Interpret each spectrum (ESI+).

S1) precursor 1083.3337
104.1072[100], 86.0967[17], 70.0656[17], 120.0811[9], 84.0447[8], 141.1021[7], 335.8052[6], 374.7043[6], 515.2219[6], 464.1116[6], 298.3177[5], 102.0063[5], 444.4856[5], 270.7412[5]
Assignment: Low-mass fragments fit 141.1021 C7H13N2O+, 120.0811 C8H10N+, 104.1072 C5H14NO+, 86.0967 C5H12N+, 84.0447 C4H6NO+, 70.0656 C4H8N+. Often a marker: 104.1072 (choline), 86.0967 (leucine or isoleucine immonium), 70.0656 (proline immonium); isomers are possible. Retention time: 5.1 min.

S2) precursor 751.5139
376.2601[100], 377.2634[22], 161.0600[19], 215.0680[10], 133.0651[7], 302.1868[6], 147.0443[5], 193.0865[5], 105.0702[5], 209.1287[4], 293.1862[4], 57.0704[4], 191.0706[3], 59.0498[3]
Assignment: Tentatively CC(C)(C)C(=O)Nc1cc(NC(=O)C(C)(C)C)cc(NC(=O)C(C)(C)C)c1 (C21H33N3O3, [2M+H]+). This ion alone may not settle the call. Retention time: 4.5 min.
Peaks:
- 376.2601 = C21H34N3O3+
- 302.1868 = C17H24N3O2+
- 293.1862 = C16H25N2O3+
- 215.0680 = C9H7N6O+
- 209.1287 = C11H17N2O2+
- 193.0865 = C11H13O3+
- 161.0600 = C10H9O2+
- 147.0443 = C9H7O2+
- 133.0651 = C9H9O+
- 105.0702 = C8H9+

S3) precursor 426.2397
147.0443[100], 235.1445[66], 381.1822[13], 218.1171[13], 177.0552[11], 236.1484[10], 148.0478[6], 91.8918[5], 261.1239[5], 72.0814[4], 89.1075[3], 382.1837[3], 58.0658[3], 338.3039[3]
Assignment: Losses from the precursor: C2H7N to 381.1822. Candidate ion formulas, none certain: C24H32N3O4+ (score 0.58, explains 58%). Top candidate: [M+H]+ of C24H31N3O4. Under C24H32N3O4+: peaks explained: 381.1822 C22H25N2O4+, 261.1239 C14H17N2O3+, 235.1445 C13H19N2O2+, 218.1171 C13H16NO2+, 177.0552 C10H9O3+, 147.0443 C9H7O2+. Retention time: 3.2 min.

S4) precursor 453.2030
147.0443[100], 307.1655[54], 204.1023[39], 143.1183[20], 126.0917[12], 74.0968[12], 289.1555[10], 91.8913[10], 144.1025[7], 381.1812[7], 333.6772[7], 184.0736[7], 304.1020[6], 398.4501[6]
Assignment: Ion formula probably C25H29N2O6+. Retention time: 3.1 min.
Peaks:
- 381.1812 = C22H25N2O4+ (C3H4O2 lost)
- 307.1655 = C16H23N2O4+
- 289.1555 = C16H21N2O3+
- 204.1023 = C12H14NO2+
- 147.0443 = C9H7O2+
- 144.1025 = C7H14NO2+
- 143.1183 = C7H15N2O+
- 126.0917 = C7H12NO+
- 74.0968 = C4H12N+

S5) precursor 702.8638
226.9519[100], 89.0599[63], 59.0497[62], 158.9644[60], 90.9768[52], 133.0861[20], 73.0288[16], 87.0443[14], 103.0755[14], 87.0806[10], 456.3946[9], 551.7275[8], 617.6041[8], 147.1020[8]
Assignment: Low-mass fragments fit 147.1020 C7H15O3+, 133.0861 C6H13O3+, 103.0755 C5H11O2+, 89.0599 C4H9O2+, 87.0806 C5H11O+, 87.0443 C4H7O2+, 73.0288 C3H5O2+, 59.0497 C3H7O+. Often a marker: 133.0861 (polyethylene glycol unit), 89.0599 (polyethylene glycol unit); isomers are possible. Retention time: 8.2 min.

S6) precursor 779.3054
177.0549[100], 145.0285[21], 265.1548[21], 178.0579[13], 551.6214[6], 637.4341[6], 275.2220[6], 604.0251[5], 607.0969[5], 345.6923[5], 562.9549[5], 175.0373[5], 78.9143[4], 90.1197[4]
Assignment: C40H47N2O14+; most likely C40H46N2O14 as [M+H]+. No structure assigned. Class: Cinnamic acids and derivatives. Retention time: 3.4 min.
Peaks:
- 275.2220 = C15H31O4+
- 265.1548 = C14H21N2O3+
- 177.0549 = C10H9O3+
- 145.0285 = C9H5O2+

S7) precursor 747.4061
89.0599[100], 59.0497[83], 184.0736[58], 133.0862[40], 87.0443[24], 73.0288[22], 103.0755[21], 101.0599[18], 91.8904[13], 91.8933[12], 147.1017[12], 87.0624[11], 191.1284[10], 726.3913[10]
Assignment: Low-mass fragments fit 147.1017 C7H15O3+, 133.0862 C6H13O3+, 103.0755 C5H11O2+, 101.0599 C5H9O2+, 89.0599 C4H9O2+, 87.0443 C4H7O2+, 73.0288 C3H5O2+, 59.0497 C3H7O+. Often a marker: 133.0862 (polyethylene glycol unit), 89.0599 (polyethylene glycol unit); isomers are possible. Retention time: 6.5 min.

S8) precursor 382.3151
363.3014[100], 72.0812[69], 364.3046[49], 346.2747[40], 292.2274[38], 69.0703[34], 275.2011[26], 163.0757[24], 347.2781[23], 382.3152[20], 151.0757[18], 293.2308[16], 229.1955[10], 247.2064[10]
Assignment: C22H41N2O3+; most likely C22H40N2O3 as [M+H]+. No structure assigned. The selected precursor is its M+1 isotope peak. Retention time: 4.0 min.

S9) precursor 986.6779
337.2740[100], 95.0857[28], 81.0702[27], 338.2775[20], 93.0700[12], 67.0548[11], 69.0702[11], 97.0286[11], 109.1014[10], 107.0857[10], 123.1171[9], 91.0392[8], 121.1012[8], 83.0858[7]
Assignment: Low-mass fragments fit 123.1171 C9H15+, 121.1012 C9H13+, 109.1014 C8H13+, 107.0857 C8H11+, 97.0286 C5H5O2+, 95.0857 C7H11+, 93.0700 C7H9+, 91.0392 C3H7O3+, 83.0858 C6H11+, 81.0702 C6H9+, 69.0702 C5H9+, 67.0548 C5H7+. Retention time: 7.6 min.

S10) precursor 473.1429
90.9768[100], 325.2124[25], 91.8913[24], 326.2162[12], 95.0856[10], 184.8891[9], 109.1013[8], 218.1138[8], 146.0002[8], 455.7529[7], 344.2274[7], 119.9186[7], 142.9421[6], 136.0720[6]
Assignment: Low-mass fragments fit 109.1013 C8H13+, 95.0856 C7H11+. Retention time: 6.6 min.

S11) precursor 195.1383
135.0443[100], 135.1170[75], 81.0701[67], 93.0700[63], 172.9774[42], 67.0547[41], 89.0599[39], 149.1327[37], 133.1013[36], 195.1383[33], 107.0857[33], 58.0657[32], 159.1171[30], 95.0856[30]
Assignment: Composition C12H19O2+; not identified further. Retention time: 4.0 min.
Peaks:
- 195.1383 = C12H19O2+ (precursor)
- 159.1171 = C12H15+ (2 H2O lost)
- 149.1327 = C11H17+ (CH2O2 lost)
- 135.1170 = C10H15+ (C2H4O2 lost)
- 133.1013 = C10H13+ (C2H6O2 lost)
- 107.0857 = C8H11+ (C4H8O2 lost)
- 95.0856 = C7H11+
- 93.0700 = C7H9+
- 81.0701 = C6H9+
- 67.0547 = C5H7+

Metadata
Organism or sample type: Mus musculus
MS platform: Q Exactive
This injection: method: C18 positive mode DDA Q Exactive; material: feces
Data set: Maternal Infant Mouse Antibiotics
Repository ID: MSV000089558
